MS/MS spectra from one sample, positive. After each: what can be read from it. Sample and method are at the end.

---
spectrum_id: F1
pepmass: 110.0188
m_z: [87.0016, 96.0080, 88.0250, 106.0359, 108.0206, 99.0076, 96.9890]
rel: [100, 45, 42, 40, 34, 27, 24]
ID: No formula scored well. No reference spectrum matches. It comes off at 0.7 min.

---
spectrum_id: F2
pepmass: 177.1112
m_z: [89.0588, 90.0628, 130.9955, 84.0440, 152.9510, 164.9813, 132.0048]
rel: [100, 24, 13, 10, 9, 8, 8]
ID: Possibly a dimer of the ion at 89.0588. Ranked ion formulas (unconfirmed): C8H17O4+ (33% of fragment height). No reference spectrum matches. It comes off at 1.3 min.

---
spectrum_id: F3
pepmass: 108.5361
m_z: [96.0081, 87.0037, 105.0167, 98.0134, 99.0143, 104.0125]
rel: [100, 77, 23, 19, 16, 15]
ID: No formula scored well. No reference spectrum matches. It comes off at 2.0 min.

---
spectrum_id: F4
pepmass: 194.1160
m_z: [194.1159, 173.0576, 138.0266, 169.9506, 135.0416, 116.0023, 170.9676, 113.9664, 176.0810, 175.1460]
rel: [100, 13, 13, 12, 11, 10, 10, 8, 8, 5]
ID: Tentative composition C11H16NO2+. A better scan would help confirm this. It comes off at 2.9 min.

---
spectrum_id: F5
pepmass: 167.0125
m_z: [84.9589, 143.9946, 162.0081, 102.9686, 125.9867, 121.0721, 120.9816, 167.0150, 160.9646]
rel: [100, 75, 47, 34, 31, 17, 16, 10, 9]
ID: Likely inorganic or metal-containing ion. (p = 0.80). It comes off at 3.2 min.

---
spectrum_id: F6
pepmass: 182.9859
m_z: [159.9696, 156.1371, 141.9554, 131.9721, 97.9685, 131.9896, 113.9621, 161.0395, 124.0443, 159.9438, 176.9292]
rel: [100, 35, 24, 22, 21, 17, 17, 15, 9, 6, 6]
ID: Likely inorganic or metal-containing ion. (p = 0.80). It comes off at 3.4 min.

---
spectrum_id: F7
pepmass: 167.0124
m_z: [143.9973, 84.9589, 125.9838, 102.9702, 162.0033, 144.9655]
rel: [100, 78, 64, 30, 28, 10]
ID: Likely inorganic or metal-containing ion. (p = 0.80). It comes off at 5.2 min.

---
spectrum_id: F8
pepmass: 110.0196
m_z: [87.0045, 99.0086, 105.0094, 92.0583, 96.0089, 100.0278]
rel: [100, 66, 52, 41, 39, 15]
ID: No formula scored well. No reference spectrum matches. It comes off at 5.5 min.

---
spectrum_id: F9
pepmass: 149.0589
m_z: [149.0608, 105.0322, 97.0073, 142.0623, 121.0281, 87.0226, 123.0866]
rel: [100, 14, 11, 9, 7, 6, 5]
ion: ["C9H9O2+ precursor", "C7H5O+", null, null, "C7H5O2+", null, null]
ID: C9H9O2+; most likely C9H8O2 as [M+H]+. No structure assigned. (p = 0.77). It comes off at 6.4 min.
Structure candidates for C9H8O2 [M+H]+, most likely first: Vinyl benzoate, C=COC(=O)c1ccccc1 0.43 | other 0.57

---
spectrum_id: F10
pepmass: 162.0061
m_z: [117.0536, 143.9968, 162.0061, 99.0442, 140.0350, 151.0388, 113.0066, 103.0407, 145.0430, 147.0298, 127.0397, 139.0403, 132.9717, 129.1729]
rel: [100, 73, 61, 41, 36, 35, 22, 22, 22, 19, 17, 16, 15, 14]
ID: No formula scored well. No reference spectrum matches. It comes off at 7.4 min.

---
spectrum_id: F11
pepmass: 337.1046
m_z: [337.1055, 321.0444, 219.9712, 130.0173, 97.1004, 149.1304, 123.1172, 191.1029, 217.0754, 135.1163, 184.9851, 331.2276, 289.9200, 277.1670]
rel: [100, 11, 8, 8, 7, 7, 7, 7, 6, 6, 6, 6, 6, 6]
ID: Tentative composition C18H18NaO5+. This spectrum alone may not be enough to confirm it. It comes off at 7.5 min.

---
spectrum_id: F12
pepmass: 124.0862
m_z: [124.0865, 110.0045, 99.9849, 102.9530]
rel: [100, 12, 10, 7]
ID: Tentative composition C6H10N3+. It comes off at 7.9 min.

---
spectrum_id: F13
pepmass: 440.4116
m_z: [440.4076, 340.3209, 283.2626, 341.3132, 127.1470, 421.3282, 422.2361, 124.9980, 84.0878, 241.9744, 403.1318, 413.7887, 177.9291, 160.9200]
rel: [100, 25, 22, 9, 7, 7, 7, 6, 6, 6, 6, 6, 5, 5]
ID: Tentative composition C27H54NO3+. This spectrum alone may not be enough to confirm it. It comes off at 8.7 min.

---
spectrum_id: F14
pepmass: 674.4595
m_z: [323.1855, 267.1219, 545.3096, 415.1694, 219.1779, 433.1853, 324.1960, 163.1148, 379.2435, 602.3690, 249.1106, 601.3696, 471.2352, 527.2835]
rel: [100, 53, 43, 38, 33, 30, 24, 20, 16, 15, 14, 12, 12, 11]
ion: ["C18H27O5+", "C14H19O5+", "C31H45O8+", null, null, "C23H29O8+", "C21H26NO2+", null, "C22H35O5+", "C34H52NO8+", "C14H17O4+", "C35H53O8+", null, null]
ID: Tentative composition C39H64NO8+. Another ion of the same compound would help confirm this. (p = 0.67). It comes off at 9.9 min.

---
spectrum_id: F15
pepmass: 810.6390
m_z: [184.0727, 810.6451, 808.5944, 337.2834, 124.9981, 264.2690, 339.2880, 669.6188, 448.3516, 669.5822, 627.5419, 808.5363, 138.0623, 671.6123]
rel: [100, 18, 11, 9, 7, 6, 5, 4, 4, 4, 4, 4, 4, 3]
ion: ["C5H15NO4P+", null, null, "C18H42O3P+", "C2H6O4P+", "C18H34N+", "C21H39O3+", "C45H81O3+", "C24H51NO4P+", "C44H77O4+", null, null, null, null]
ID: Tentative composition C47H89NO7P+. It comes off at 10.4 min.

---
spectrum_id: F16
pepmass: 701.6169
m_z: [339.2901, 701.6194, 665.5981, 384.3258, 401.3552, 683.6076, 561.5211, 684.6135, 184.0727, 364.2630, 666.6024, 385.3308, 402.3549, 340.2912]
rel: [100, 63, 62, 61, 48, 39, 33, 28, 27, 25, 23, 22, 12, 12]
ion: ["C21H39O3+", "C44H81N2O4+ precursor", "C44H77N2O2+", "C26H42NO+", "C26H45N2O+", "C44H79N2O3+", "C37H69O3+", null, null, "C25H34NO+", null, null, "C23H48NO4+", null]
ID: C44H81N2O4+; most likely C44H80N2O4 as [M+H]+. No structure assigned. A better scan would help confirm this. (p = 0.75). It comes off at 11.3 min.
Structure candidates for C44H80N2O4 [M+H]+, most likely first: CCCCCCC(O)CCCCCCCCCCC(=O)NCc1cccc(CNC(=O)CCCCCCCCCCC(O)CCCCCC)c1 0.21 | 1-N,3-N-bis(12-hydroxyoctadecyl)benzene-1,3-dicarboxamide, CCCCCCC(O)CCCCCCCCCCCNC(=O)c1cccc(C(=O)NCCCCCCCCCCCC(O)CCCCCC)c1 0.05 | CCCCCCCCCCCCCCCC(O)CC(=O)NCc1cccc(CNC(=O)CC(O)CCCCCCCCCCCCCCC)c1 0.04 | CCCCCCCCCCCCCCCC(O)CC(=O)NCc1ccccc1CNC(=O)CC(O)CCCCCCCCCCCCCCC 0.03 | other 0.67

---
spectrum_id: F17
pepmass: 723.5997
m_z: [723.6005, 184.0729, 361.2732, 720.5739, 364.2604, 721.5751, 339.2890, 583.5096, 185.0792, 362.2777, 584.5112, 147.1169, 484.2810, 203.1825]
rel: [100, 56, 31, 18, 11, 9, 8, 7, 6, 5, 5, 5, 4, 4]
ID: No formula scored well. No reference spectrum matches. It comes off at 11.3 min.

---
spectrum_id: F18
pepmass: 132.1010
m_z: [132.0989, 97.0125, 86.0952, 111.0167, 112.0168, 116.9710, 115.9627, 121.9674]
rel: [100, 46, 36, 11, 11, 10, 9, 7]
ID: Losses from the precursor: CH2O2 to 86.0952. No formula scored well. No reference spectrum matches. It comes off at 12.0 min.

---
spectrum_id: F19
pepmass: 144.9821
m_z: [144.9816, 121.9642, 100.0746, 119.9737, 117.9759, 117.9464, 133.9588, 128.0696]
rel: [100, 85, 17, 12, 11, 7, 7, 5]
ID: Likely inorganic or metal-containing ion. (p = 0.80). It comes off at 12.2 min.

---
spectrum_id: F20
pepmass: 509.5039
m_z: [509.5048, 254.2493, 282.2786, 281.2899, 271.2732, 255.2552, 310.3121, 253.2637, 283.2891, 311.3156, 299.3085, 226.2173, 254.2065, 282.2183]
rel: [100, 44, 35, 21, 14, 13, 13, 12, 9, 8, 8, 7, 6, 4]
ion: ["C32H65N2O2+ precursor", "C16H32NO+", "C18H36NO+", null, "C16H35N2O+", null, "C20H40NO+", "C16H33N2+", null, null, null, "C14H28NO+", null, null]
ID: Likely N-[2-(tetradecanoylamino)ethyl]hexadecanamide, CCCCCCCCCCCCCCCC(=O)NCCNC(=O)CCCCCCCCCCCCC or a close isomer (C32H64N2O2, [M+H]+). (p = 0.72). It comes off at 13.3 min.
Structure candidates for C32H64N2O2 [M+H]+, most likely first: N-[2-(tetradecanoylamino)ethyl]hexadecanamide, CCCCCCCCCCCCCCCC(=O)NCCNC(=O)CCCCCCCCCCCCC 0.72 | other 0.28

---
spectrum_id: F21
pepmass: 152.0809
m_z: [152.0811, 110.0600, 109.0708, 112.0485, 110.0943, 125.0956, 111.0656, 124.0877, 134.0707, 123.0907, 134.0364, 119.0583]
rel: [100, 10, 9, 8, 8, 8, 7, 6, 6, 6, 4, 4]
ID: Tentative composition C7H10N3O+. It comes off at 13.4 min.

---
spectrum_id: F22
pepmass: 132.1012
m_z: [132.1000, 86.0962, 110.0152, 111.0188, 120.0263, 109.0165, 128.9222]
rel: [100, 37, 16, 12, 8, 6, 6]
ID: Losses from the precursor: CH2O2 to 86.0962. No formula scored well. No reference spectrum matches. It comes off at 13.4 min.

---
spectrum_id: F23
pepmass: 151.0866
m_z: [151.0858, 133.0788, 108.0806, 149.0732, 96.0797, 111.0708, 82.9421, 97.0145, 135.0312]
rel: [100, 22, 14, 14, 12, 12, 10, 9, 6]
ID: Tentative composition C8H11N2O+. It comes off at 13.5 min.

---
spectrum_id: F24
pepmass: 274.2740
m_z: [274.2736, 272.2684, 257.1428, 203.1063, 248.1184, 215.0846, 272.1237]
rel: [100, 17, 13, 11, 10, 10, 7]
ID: Tentative composition C16H36NO2+. It comes off at 13.9 min.

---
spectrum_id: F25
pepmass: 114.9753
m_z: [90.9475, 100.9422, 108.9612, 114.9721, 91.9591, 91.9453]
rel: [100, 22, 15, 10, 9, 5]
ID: Likely inorganic or metal-containing ion. (p = 0.80). It comes off at 15.0 min.

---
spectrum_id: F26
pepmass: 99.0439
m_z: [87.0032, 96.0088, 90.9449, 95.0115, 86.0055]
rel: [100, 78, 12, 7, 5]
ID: Tentative composition C5H7O2+. Much of the strong signal is not assigned to this ion. It comes off at 15.0 min.

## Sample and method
Source: Homo sapiens
MS platform: maXis
Sample metadata: blank injection
Sample metadata: material: sputum; extract: ethyl acetate and methanol; clinical group: cystic fibrosis; method: Bruker maXis Impact II, C18 reversed-phase LC-MS/MS
Project: Longitudinal CF Sputum Samples
Keywords: Cystic Fibrosis
